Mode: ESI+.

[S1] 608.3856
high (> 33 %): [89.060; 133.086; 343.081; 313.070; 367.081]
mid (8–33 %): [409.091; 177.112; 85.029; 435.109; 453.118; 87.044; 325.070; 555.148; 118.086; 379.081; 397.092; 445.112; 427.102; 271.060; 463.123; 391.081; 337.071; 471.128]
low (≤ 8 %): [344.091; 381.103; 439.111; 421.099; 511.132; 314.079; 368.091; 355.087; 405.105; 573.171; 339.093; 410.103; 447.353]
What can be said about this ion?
[M+NH4]+ of C26H54O14, probably HO-PEG13-OH, OCCOCCOCCOCCOCCOCCOCCOCCOCCOCCOCCOCCOCCO. Observed at 2.5 min.

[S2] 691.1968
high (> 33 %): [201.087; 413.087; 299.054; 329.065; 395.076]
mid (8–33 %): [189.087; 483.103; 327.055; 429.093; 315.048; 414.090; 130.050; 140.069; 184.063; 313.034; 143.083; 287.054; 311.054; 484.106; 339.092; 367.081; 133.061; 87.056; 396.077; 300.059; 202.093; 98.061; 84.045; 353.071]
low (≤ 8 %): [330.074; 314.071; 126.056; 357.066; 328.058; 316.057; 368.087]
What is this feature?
Small ions: 130.050 C5H8NO3+, 87.056 C3H7N2O+, 84.045 C4H6NO+. Formula: undetermined. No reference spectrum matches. Observed at 2.5 min.

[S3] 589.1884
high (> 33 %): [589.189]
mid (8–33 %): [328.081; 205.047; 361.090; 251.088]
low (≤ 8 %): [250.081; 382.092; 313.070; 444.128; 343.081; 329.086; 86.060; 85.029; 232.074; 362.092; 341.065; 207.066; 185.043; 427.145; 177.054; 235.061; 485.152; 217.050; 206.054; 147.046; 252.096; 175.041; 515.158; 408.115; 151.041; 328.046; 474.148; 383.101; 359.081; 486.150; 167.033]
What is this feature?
Ion formula C27H34NaO13+; adduct and structure open. Observed at 2.5 min.

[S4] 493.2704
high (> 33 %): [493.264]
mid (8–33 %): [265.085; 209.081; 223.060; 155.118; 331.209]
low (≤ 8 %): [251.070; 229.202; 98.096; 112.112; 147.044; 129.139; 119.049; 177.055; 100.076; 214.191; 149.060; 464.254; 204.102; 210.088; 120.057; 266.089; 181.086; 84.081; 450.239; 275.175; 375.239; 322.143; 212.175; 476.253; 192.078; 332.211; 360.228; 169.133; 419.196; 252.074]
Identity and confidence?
Small ions: 129.139 C7H17N2+, 112.112 C7H14N+, 100.076 C5H10NO+, 98.096 C6H12N+, 84.081 C5H10N+. Formula: undetermined. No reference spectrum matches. Observed at 2.5 min.

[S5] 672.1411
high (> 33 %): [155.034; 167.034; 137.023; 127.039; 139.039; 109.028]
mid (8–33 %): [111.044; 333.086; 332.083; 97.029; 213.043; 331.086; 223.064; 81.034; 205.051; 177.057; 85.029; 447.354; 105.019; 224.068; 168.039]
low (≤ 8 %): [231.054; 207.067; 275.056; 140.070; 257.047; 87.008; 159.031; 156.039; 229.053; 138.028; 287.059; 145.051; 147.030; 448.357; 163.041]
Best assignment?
Small ions: 111.044 C6H7O2+, 109.028 C6H5O2+, 81.034 C5H5O+. Formula: undetermined. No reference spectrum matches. Observed at 2.5 min.

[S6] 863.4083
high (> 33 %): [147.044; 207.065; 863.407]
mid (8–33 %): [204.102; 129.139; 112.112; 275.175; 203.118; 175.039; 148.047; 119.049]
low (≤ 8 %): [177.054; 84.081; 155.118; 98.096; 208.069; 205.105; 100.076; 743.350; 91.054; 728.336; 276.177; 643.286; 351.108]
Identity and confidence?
Small ions: 129.139 C7H17N2+, 112.112 C7H14N+, 84.081 C5H10N+. Formula: undetermined. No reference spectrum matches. Observed at 2.5 min.

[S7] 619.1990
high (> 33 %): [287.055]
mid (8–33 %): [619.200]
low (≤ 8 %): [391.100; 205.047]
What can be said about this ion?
Tentative composition C28H36NaO14+. This ion alone may not settle the call. Observed at 2.5 min.

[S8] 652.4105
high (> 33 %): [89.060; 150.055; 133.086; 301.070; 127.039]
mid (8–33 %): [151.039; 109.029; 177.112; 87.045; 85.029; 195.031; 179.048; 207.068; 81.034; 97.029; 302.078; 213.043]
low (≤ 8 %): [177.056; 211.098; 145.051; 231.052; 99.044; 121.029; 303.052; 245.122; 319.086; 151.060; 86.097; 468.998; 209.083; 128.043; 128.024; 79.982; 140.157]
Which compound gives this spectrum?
Tentative composition C28H62NO15+. Likely class: Organooxygen compounds. Observed at 2.5 min.

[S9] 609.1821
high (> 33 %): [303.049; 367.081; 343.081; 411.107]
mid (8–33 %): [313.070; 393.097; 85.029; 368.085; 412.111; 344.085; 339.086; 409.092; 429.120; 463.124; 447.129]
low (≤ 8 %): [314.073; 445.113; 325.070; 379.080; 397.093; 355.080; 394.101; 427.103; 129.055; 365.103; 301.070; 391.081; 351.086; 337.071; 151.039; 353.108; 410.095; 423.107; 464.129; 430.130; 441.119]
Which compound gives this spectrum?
[M+H]+ of C28H32O15; a weak lead is COc1cc(-c2cc(=O)c3c(O)c(C4OC(CO)C(O)C(O)C4OC4OC(C)C(O)C(O)C4O)c(O)cc3o2)ccc1O or something close to it. Likely class: Flavonoids. Observed at 2.5 min.

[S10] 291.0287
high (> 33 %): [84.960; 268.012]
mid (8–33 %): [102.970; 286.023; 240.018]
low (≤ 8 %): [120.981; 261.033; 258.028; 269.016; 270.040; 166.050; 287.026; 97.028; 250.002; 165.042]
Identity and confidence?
Reads as calcium adduct ion (CaC11H11N2O5+). Observed at 2.5 min.

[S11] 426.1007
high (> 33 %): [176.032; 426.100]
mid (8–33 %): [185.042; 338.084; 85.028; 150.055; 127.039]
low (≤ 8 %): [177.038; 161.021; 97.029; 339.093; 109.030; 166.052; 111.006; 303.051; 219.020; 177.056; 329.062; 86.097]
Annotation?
C16H21NNaO11+; most likely C16H21NO11 as [M+Na]+. No structure assigned. Observed at 2.6 min.

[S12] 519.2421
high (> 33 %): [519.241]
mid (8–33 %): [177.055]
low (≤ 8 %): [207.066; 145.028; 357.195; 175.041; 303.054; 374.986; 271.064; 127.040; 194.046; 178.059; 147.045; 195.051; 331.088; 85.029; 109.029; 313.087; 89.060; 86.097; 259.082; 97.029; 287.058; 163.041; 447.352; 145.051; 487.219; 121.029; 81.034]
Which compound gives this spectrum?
C22H40NaO12+; most likely C22H40O12 as [M+Na]+. No structure assigned. This ion alone may not settle the call. Observed at 2.6 min.

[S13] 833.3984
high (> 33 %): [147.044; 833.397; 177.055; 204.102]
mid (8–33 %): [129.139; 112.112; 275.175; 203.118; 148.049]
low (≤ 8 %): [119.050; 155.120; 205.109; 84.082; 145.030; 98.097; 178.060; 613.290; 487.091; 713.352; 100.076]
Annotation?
Small ions: 129.139 C7H17N2+, 112.112 C7H14N+. Formula: undetermined. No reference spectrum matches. Observed at 2.6 min.

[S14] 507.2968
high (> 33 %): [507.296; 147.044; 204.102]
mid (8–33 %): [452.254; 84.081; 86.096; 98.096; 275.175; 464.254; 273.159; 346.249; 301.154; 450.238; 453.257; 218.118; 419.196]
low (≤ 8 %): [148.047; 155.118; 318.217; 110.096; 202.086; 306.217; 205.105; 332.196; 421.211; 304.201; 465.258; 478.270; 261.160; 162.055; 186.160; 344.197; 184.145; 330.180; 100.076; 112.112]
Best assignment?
C29H39N4O4+; most likely C29H38N4O4 as [M+H]+. No structure assigned. Observed at 2.6 min.

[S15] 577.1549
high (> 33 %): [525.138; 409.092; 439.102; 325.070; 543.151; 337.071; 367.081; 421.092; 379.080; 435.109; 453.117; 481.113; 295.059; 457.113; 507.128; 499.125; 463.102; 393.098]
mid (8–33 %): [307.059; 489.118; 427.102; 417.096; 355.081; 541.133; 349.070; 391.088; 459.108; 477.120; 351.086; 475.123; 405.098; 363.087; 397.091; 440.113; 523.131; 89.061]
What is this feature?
Precursor loses 2 H2O to 541.133, C6H12O6 to 397.091. C27H29O14+; most likely C27H28O14 as [M+H]+. No structure assigned. Observed at 2.6 min.
Structure candidates for C27H30O15 [M+H-H2O]+, most likely first: Vicenin 2, O=c1cc(-c2ccc(O)cc2)oc2c(C3OC(CO)C(O)C(O)C3O)c(O)c(C3OC(CO)C(O)C(O)C3O)c(O)c12, p=10% | O=c1c(-c2ccc(O)cc2)coc2c(C3OC(CO)C(O)C(O)C3O)c(O)c(C3OC(CO)C(O)C(O)C3O)c(O)c12, p=5% | not listed, p=85%

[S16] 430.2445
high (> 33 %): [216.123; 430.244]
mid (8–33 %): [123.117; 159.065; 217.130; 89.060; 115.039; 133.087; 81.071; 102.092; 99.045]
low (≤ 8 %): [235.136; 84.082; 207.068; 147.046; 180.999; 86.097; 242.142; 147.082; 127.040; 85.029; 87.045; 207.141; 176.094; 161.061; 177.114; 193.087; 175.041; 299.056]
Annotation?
[M+H]+ of C21H35NO8, probably COC(=O)CCC(=O)OCCN1C(C)(C)CC(OC(=O)CCC(=O)OC)CC1(C)C. Observed at 2.6 min.
Structure candidates for C21H35NO8 [M+H]+, most likely first: COC(=O)CCC(=O)OCCN1C(C)(C)CC(OC(=O)CCC(=O)OC)CC1(C)C, p=75% | not listed, p=25%

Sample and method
Organism: Zea mays
Acquired on: Q-Exactive
Preparation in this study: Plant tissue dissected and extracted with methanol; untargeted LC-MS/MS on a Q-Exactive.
Treatment: untreated control
Material: corn plant tissue
Extract: methanol
Title: Corn-Bacillus Interaction V
Repository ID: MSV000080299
